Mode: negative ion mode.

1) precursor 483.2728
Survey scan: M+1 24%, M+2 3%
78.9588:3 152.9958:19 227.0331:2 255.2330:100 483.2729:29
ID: A weak lead: LPG 16:0, C22H45O9P, [M-H]-. Estimated probability 0.65. RT 355 s. Energy setting: 30.
Peak formulas, by exact mass: 152.9958 C3H6O5P-; 255.2330 C16H31O2-; 483.2729 C22H44O9P- precursor

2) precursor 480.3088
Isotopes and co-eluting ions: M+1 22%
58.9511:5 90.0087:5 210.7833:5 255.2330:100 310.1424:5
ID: Ion formula probably C23H47NO7P-. Estimated probability 0.53. RT 358 s. Energy setting: 30.
Candidates for C23H48NO7P [M-H]-, with the chance of each: CCCCCCCCCCCCCCCC(=O)OCC(O)COP(=O)(O)OCCN(C)C, p=0.12; CCCCCCCCCCCCCCCC(=O)OC(COCC)COP(=O)(O)OCCN, p=0.03; other, p=0.85
Peak formulas, by exact mass: 255.2330 C16H31O2-; 310.1424 C12H25NO6P-

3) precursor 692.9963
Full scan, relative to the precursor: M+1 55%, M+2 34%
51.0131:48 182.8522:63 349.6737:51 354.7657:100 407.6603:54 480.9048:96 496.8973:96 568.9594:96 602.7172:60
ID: Likely inorganic or metal-containing ion. Estimated probability 0.80. RT 361 s. Energy setting: 30.

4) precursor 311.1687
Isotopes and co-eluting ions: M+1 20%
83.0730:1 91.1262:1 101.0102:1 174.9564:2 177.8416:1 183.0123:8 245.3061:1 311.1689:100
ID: Ion formula probably C17H27O3S-. Estimated probability 0.62. RT 363 s. Energy setting: 30.
Candidates for C17H28O3S [M-H]-, with the chance of each: C11-LAS, CCCCCCC(CCCC)c1ccc(S(=O)(=O)O)cc1, p=0.22; 4-undecan-3-ylbenzenesulfonic acid, CCCCCCCCC(CC)c1ccc(S(=O)(=O)O)cc1, p=0.12; 4-undecylbenzenesulfonic acid, CCCCCCCCCCCc1ccc(S(=O)(=O)O)cc1, p=0.05; other, p=0.61
Peak formulas, by exact mass: 183.0123 C8H7O3S-; 311.1689 C17H27O3S- precursor

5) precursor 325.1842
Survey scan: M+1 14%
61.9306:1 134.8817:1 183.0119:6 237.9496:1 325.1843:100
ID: Likely formula C18H30O3S ([M-H]-, ion C18H29O3S-). Estimated probability 0.78. RT 365 s. Energy setting: 30.
Candidates for C18H30O3S [M-H]-, with the chance of each: Dodecylbenzenesulfonic acid, CCCCCCCCCCCCc1ccc(S(=O)(=O)O)cc1, p=0.30; 4-dodecan-3-ylbenzenesulfonic acid, CCCCCCCCCC(CC)c1ccc(S(=O)(=O)O)cc1, p=0.12; 2-dodecylbenzenesulfonic acid, CCCCCCCCCCCCc1ccccc1S(=O)(=O)O, p=0.05; other, p=0.53
Peak formulas, by exact mass: 183.0119 C8H7O3S-; 325.1843 C18H29O3S- precursor

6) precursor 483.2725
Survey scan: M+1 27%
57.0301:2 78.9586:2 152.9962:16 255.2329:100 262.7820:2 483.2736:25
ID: A weak lead: LPG 16:0, C22H45O9P, [M-H]-. Estimated probability 0.64. RT 366 s. Energy setting: 30.
Peak formulas, by exact mass: 152.9962 C3H6O5P-; 255.2329 C16H31O2-; 483.2736 C22H44O9P- precursor

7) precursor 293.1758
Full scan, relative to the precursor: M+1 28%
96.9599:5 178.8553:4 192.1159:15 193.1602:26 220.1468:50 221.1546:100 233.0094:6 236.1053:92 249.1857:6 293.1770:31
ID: [M-H]- of C17H26O4; probably CC(C)(C)C1=CC(O)(CCC(=O)O)C=C(C(C)(C)C)C1=O or a near isomer. Estimated probability 0.82. RT 366 s. Energy setting: 30.
Candidates for C17H26O4 [M-H]-, with the chance of each: CC(C)(C)C1=CC(O)(CCC(=O)O)C=C(C(C)(C)C)C1=O, p=0.44; other, p=0.56
Peak formulas, by exact mass: 192.1159 C12H16O2-•; 193.1602 C13H21O-; 220.1468 C14H20O2-•; 221.1546 C14H21O2- loss of C3H4O2; 236.1053 C13H16O4-•; 249.1857 C16H25O2- loss of CO2; 293.1770 C17H25O4- precursor

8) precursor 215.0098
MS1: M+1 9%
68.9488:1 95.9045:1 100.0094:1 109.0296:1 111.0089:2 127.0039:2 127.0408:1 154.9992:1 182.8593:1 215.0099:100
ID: Ion formula probably C10H3N2O4-. This scan alone may not settle the call. RT 367 s. Energy setting: 30.

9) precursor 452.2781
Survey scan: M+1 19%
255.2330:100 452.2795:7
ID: A weak lead: LPE 16:0, C21H44NO7P, [M-H]-. Estimated probability 0.52. RT 367 s. Energy setting: 30.
Peak formulas, by exact mass: 255.2330 C16H31O2-; 452.2795 C21H43NO7P- precursor

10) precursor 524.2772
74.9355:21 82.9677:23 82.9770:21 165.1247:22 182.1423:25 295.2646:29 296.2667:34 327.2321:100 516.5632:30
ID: Ion formula C27H43NO7P-; adduct and structure open. This scan alone may not settle the call. RT 369 s. Energy setting: 30.

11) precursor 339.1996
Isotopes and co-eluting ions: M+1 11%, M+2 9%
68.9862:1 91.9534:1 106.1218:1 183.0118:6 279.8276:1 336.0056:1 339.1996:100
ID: Formula candidates: C19H31O3S- 0.18. RT 372 s. Energy setting: 30.

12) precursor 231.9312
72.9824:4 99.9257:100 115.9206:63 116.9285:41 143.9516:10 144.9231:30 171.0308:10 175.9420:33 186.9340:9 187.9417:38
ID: Likely inorganic or metal-containing ion. Estimated probability 0.80. RT 373 s. Energy setting: 30.

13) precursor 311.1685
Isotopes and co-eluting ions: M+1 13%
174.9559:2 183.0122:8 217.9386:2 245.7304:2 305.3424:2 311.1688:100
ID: Ion formula probably C17H27O3S-. Estimated probability 0.56. RT 374 s. Energy setting: 30.
Candidates for C17H28O3S [M-H]-, with the chance of each: 4-undecylbenzenesulfonic acid, CCCCCCCCCCCc1ccc(S(=O)(=O)O)cc1, p=0.11; 4-undecan-3-ylbenzenesulfonic acid, CCCCCCCCC(CC)c1ccc(S(=O)(=O)O)cc1, p=0.04; other, p=0.85
Peak formulas, by exact mass: 183.0122 C8H7O3S-; 311.1688 C17H27O3S- precursor

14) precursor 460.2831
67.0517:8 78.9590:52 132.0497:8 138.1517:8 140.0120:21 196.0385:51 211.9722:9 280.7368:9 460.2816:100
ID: A weak lead: LPE O-18:3, C23H44NO6P, [M-H]-. Estimated probability 0.58. RT 376 s. Energy setting: 30.
Peak formulas, by exact mass: 78.9590 O3P-; 140.0120 C2H7NO4P-; 196.0385 C5H11NO5P-; 460.2816 C23H43NO6P- precursor

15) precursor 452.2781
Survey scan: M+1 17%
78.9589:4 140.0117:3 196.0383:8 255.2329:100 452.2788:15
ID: Probably LPE 16:0, C21H44NO7P, as [M-H]-. Estimated probability 0.78. RT 378 s. Energy setting: 30.
Peak formulas, by exact mass: 196.0383 C5H11NO5P-; 255.2329 C16H31O2-; 452.2788 C21H43NO7P- precursor

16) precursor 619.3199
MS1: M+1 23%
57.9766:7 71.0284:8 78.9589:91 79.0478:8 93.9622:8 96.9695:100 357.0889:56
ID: [M-H]- of C29H53N2O8PS; probably CCCCCC=CCC=CCCCCCCCC(=O)SCCNC(=O)CCNC(=O)C(O)C(C)(C)COP(=O)(O)O or a near isomer. Estimated probability 0.74. RT 378 s. Energy setting: 30.
Candidates for C29H53N2O8PS [M-H]-, with the chance of each: CCCCCC=CCC=CCCCCCCCC(=O)SCCNC(=O)CCNC(=O)C(O)C(C)(C)COP(=O)(O)O, p=0.74; other, p=0.26
Peak formulas, by exact mass: 57.9766 CNS-; 78.9589 O3P-; 96.9695 H2O4P-; 357.0889 C11H22N2O7PS-

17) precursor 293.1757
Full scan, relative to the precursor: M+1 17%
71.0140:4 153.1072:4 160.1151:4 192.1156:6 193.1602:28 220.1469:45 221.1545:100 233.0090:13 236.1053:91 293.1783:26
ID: [M-H]- of C17H26O4; probably CC(C)(C)C1=CC(O)(CCC(=O)O)C=C(C(C)(C)C)C1=O or a near isomer. Estimated probability 0.81. RT 379 s. Energy setting: 30.
Candidates for C17H26O4 [M-H]-, with the chance of each: CC(C)(C)C1=CC(O)(CCC(=O)O)C=C(C(C)(C)C)C1=O, p=0.43; other, p=0.57
Peak formulas, by exact mass: 71.0140 C3H3O2-; 193.1602 C13H21O-; 220.1469 C14H20O2-•; 221.1545 C14H21O2- loss of C3H4O2; 236.1053 C13H16O4-•; 293.1783 C17H25O4- precursor

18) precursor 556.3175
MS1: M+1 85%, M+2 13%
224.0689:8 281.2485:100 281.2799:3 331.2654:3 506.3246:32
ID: Not annotated. RT 379 s. Energy setting: 30.

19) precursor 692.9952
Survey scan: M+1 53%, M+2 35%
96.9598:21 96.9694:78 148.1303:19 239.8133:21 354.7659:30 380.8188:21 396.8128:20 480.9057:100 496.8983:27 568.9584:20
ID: Likely inorganic or metal-containing ion. Estimated probability 0.65. RT 382 s. Energy setting: 30.

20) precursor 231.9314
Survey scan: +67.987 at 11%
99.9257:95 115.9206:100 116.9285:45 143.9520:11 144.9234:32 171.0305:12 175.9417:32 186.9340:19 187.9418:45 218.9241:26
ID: Likely inorganic or metal-containing ion. Estimated probability 0.80. RT 384 s. Energy setting: 30.

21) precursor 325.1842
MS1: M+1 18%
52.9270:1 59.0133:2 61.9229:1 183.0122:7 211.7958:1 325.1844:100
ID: Ion formula probably C18H29O3S-. Estimated probability 0.55. RT 384 s. Energy setting: 30.
Candidates for C18H30O3S [M-H]-, with the chance of each: Dodecylbenzenesulfonic acid, CCCCCCCCCCCCc1ccc(S(=O)(=O)O)cc1, p=0.30; 4-dodecan-3-ylbenzenesulfonic acid, CCCCCCCCCC(CC)c1ccc(S(=O)(=O)O)cc1, p=0.03; 2-dodecylbenzenesulfonic acid, CCCCCCCCCCCCc1ccccc1S(=O)(=O)O, p=0.03; other, p=0.64
Peak formulas, by exact mass: 59.0133 C2H3O2-; 183.0122 C8H7O3S-; 325.1844 C18H29O3S- precursor

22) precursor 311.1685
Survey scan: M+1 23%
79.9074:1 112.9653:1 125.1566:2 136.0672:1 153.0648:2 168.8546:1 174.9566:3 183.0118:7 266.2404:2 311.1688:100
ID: Ion formula probably C17H27O3S-. This scan alone may not settle the call. RT 385 s. Energy setting: 30.

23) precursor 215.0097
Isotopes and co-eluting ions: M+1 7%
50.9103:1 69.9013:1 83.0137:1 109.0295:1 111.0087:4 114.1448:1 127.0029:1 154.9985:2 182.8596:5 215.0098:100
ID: Likely formula C10H4N2O4 ([M-H]-, ion C10H3N2O4-). RT 389 s. Energy setting: 30.

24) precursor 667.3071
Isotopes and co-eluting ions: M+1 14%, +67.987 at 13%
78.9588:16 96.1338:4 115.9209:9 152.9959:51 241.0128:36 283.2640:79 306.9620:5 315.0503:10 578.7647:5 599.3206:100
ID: Probably LPI 18:0, C27H53O12P, as [M-H+HCOONa]-. This ion alone may not settle the call. Estimated probability 0.79. RT 392 s. Energy setting: 30.
Peak formulas, by exact mass: 78.9588 O3P-; 283.2640 C18H35O2-; 315.0503 C16H11O7-; 599.3206 C27H52O12P- loss of CHNaO2

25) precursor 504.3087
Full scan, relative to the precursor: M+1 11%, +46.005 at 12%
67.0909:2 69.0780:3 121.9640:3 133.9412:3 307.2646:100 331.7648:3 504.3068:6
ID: A weak lead: LPE 20:2, C25H48NO7P, [M-H]-. Estimated probability 0.59. RT 393 s. Energy setting: 30.
Peak formulas, by exact mass: 307.2646 C20H35O2-; 504.3068 C25H47NO7P- precursor

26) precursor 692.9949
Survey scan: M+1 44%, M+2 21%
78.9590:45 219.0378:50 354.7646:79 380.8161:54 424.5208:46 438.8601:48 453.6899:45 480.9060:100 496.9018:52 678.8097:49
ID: Likely inorganic or metal-containing ion. Estimated probability 0.65. RT 393 s. Energy setting: 30.

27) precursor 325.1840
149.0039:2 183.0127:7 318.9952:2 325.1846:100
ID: Ion formula probably C18H29O3S-. Estimated probability 0.54. RT 398 s. Energy setting: 30.
Candidates for C18H30O3S [M-H]-, with the chance of each: Dodecylbenzenesulfonic acid, CCCCCCCCCCCCc1ccc(S(=O)(=O)O)cc1, p=0.30; 4-dodecan-3-ylbenzenesulfonic acid, CCCCCCCCCC(CC)c1ccc(S(=O)(=O)O)cc1, p=0.03; other, p=0.67
Peak formulas, by exact mass: 183.0127 C8H7O3S-; 325.1846 C18H29O3S- precursor

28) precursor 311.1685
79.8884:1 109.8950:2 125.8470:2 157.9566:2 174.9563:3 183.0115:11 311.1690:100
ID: Ion formula probably C17H27O3S-. Estimated probability 0.57. RT 399 s. Energy setting: 30.
Candidates for C17H28O3S [M-H]-, with the chance of each: C11-LAS, CCCCCCC(CCCC)c1ccc(S(=O)(=O)O)cc1, p=0.22; 4-undecan-3-ylbenzenesulfonic acid, CCCCCCCCC(CC)c1ccc(S(=O)(=O)O)cc1, p=0.06; 4-undecylbenzenesulfonic acid, CCCCCCCCCCCc1ccc(S(=O)(=O)O)cc1, p=0.04; other, p=0.68
Peak formulas, by exact mass: 183.0115 C8H7O3S-; 311.1690 C17H27O3S- precursor

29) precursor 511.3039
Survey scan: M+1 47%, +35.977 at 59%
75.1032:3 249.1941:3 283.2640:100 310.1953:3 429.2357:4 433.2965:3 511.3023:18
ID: Probably LPG 18:0, C24H49O9P, as [M-H]-. Estimated probability 0.74. RT 400 s. Energy setting: 30.
Peak formulas, by exact mass: 283.2640 C18H35O2-; 511.3023 C24H48O9P- precursor

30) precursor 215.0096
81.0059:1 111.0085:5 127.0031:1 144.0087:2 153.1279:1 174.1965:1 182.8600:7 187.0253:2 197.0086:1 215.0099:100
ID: Ion formula probably C10H3N2O4-. RT 400 s. Energy setting: 30.

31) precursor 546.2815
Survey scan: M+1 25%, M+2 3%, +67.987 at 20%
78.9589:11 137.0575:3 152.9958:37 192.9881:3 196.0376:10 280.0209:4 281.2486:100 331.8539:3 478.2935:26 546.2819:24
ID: A weak lead: LPE 18:1, C23H46NO7P, [M-H+HCOONa]-. This ion alone may not settle the call. Estimated probability 0.66. RT 401 s. Energy setting: 30.
Peak formulas, by exact mass: 78.9589 O3P-; 280.0209 C6H12NNaO8P-; 281.2486 C18H33O2-; 478.2935 C23H45NO7P- loss of CHNaO2; 546.2819 C24H46NNaO9P- precursor

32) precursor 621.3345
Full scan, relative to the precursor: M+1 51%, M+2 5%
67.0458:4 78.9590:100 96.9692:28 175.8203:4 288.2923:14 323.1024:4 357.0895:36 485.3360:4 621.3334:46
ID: Likely formula C29H55N2O8PS ([M-H]-, ion C29H54N2O8PS-). Estimated probability 0.83. RT 402 s. Energy setting: 30.
Candidates for C29H55N2O8PS [M-H]-, with the chance of each: CCCCCCCCC=CCCCCCCCC(=O)SCCNC(=O)CCNC(=O)C(O)C(C)(C)COP(=O)(O)O, p=0.48; CCCCCCCCC=CCCCCCCCC(=O)OC(C(=O)NCCC(=O)NCCS)C(C)(C)COP(=O)(O)O (in silico), p=0.04; other, p=0.48
Peak formulas, by exact mass: 78.9590 O3P-; 96.9692 H2O4P-; 357.0895 C11H22N2O7PS-; 485.3360 C22H50N2O7P-; 621.3334 C29H54N2O8PS- precursor

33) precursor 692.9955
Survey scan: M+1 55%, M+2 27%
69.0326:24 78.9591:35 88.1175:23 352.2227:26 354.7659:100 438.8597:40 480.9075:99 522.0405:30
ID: Likely inorganic or metal-containing ion. Estimated probability 0.65. RT 404 s. Energy setting: 30.

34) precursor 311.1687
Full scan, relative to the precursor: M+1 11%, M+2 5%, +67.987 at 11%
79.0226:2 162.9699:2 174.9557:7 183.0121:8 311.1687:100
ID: Ion formula probably C17H27O3S-. Estimated probability 0.64. RT 410 s. Energy setting: 30.
Candidates for C17H28O3S [M-H]-, with the chance of each: C11-LAS, CCCCCCC(CCCC)c1ccc(S(=O)(=O)O)cc1, p=0.29; 4-undecan-3-ylbenzenesulfonic acid, CCCCCCCCC(CC)c1ccc(S(=O)(=O)O)cc1, p=0.07; 4-undecylbenzenesulfonic acid, CCCCCCCCCCCc1ccc(S(=O)(=O)O)cc1, p=0.03; other, p=0.61
Peak formulas, by exact mass: 79.0226 C2H7OS-; 183.0121 C8H7O3S-; 311.1687 C17H27O3S- precursor

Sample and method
Mass spectrometer: Thermo Q Exactive Orbitrap
Run details: method: negative mode; run type: pooled QC; chromatography: Reversed phase; Imtakt Cadenza CD-C18 (150 x 2.1mm, 3um); material: Heart; sample source: Heart; genotype: CHCHD10 S55L Het
Study: Effect of high fat diet on heart lipidome in CHCHD10 mutant mice
